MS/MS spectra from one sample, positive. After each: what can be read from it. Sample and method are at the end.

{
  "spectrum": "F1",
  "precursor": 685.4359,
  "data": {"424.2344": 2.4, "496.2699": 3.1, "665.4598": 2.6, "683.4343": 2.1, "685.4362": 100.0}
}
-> Tentative composition C42H63NaO4P+. Another ion of the same compound would help confirm this. Observed at 11.7 min.

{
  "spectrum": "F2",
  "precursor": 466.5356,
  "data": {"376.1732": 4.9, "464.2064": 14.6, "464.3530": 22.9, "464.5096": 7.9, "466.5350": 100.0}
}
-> Tentative composition C32H68N+. Observed at 11.6 min.

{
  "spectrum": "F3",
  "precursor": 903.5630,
  "data": {"492.2517": 25.0, "515.2408": 18.1, "519.2371": 21.5, "520.2436": [43.5, "C29H34N3O6+"], "531.2384": 29.9, "548.2726": [17.4, "C31H38N3O6+"], "563.2634": [19.9, "C34H35N4O4+"], "591.2582": [58.2, "C35H35N4O5+"], "592.2609": 17.2, "606.2799": [30.0, "C36H38N4O5+•"], "607.2829": [20.2, "C37H39N2O6+"], "623.2854": [40.6, "C36H39N4O6+"], "901.5763": 53.5, "903.5654": [100.0, "precursor"]}
}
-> Tentative composition C55H75N4O7+. This scan alone may not settle the call. Observed at 11.8 min.

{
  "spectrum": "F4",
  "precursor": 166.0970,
  "data": {"106.0688": 9.1, "107.0614": [5.9, "C6H7N2+"], "109.0729": 6.1, "124.0865": [100.0, "C6H10N3+"], "125.0740": 12.3, "125.0884": 17.5, "148.0849": 6.3, "164.1114": 8.9, "166.0988": [16.2, "precursor"]}
}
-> Ion C8H12N3O+, likely [M+H]+ of C8H11N3O; structure open. This scan alone may not settle the call. Observed at 11.4 min.

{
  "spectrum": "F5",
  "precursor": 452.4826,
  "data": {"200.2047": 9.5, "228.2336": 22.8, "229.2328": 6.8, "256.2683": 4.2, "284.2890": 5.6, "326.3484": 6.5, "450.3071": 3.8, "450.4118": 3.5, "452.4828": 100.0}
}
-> [M+H]+ of C30H61NO; a weak lead is N-hexadecyltetradecanamide, CCCCCCCCCCCCCCCCNC(=O)CCCCCCCCCCCCC or something close to it. Observed at 12.2 min.

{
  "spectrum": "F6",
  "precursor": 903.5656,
  "data": {"473.2327": 10.3, "487.2545": [9.0, "C25H35N4O6+"], "492.2539": [13.1, "C33H34NO3+"], "520.2436": [10.3, "C29H34N3O6+"], "538.2563": 11.6, "547.2755": 33.3, "548.2730": [15.1, "C31H38N3O6+"], "563.2631": [11.5, "C34H35N4O4+"], "575.2653": [42.4, "C35H35N4O4+"], "576.2690": 11.3, "623.2819": [13.0, "C36H39N4O6+"], "661.3066": [34.6, "C41H43NO7+•"], "662.3037": 9.2, "903.5693": [100.0, "precursor"]}
}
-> Tentative composition C55H75N4O7+. This scan alone may not settle the call. Observed at 12.3 min.
Ranked candidates for C55H74N4O7 [M+H]+: 0.14 C=Cc1c(C)c2cc3nc(c4c5nc(cc6[nH]c(cc1[nH]2)c(C)c6CC)C(C)=C5C(=O)OC4(O)C(=O)OC)C(CCC(=O)OCC=C(C)CCCC(C)CCCC(C)CCCC(C)C)C3C; 0.86 not listed

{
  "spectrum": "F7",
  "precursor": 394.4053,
  "data": {"130.1582": [11.4, "C8H20N+"], "142.1263": 3.6, "172.0993": 4.3, "184.1706": [2.4, "C11H22NO+"], "198.1877": 4.5, "394.4060": [100.0, "precursor"]}
}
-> Ion C26H52NO+, likely [M+H]+ of C26H51NO; structure open. Class: Fatty Acyls. Observed at 11.5 min.
Ranked candidates for C26H51NO [M+H]+: 0.47 N-octyloctadec-9-enamide, CCCCCCCCC=CCCCCCCCC(=O)NCCCCCCCC; 0.09 N,N-dibutyloctadec-9-enamide, CCCCCCCCC=CCCCCCCCC(=O)N(CCCC)CCCC; 0.05 N-butyldocos-13-enamide, CCCCCCCCC=CCCCCCCCCCCCC(=O)NCCCC; 0.39 not listed

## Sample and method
Source: Cyanobacteria
MS platform: maXis
Dataset: Cyanobacteria Plate 32 33 34
